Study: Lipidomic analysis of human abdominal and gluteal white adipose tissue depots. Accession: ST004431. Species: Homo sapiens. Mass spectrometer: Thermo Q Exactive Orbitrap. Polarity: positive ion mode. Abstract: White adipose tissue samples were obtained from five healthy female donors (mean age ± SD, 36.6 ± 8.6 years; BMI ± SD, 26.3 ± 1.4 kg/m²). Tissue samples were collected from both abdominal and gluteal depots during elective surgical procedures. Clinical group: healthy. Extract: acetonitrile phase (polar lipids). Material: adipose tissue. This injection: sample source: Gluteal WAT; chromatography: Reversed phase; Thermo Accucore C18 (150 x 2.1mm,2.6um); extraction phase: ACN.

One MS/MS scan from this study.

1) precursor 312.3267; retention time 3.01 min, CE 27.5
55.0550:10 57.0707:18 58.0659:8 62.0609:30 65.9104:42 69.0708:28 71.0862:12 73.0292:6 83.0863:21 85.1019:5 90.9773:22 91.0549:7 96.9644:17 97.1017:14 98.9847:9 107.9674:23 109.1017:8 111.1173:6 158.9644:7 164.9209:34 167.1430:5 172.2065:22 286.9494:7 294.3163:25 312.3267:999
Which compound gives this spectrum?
C20H42NO+; most likely C20H41NO as [M+H]+. No structure assigned. The spectrum may be mixed.
Peaks: 312.3267: precursor | 294.3163: C20H40N+ (loss of H2O) | 172.2065: C11H26N+ | 167.1430: C11H19O+ | 111.1173: C8H15+ | 109.1017: C8H13+ | 97.1017: C7H13+ | 85.1019: C6H13+ | 83.0863: C6H11+ | 71.0862: C5H11+ | 69.0708: C5H9+ | 62.0609: C2H8NO+ | 58.0659: C3H8N+ | 57.0707: C4H9+ | 55.0550: C4H7+
Ranked candidates for C20H41NO [M+H]+: 2-[[(Z)-octadec-9-enyl]amino]ethanol, CCCCCCCCC=CCCCCCCCCNCCO 47% | something else 53%
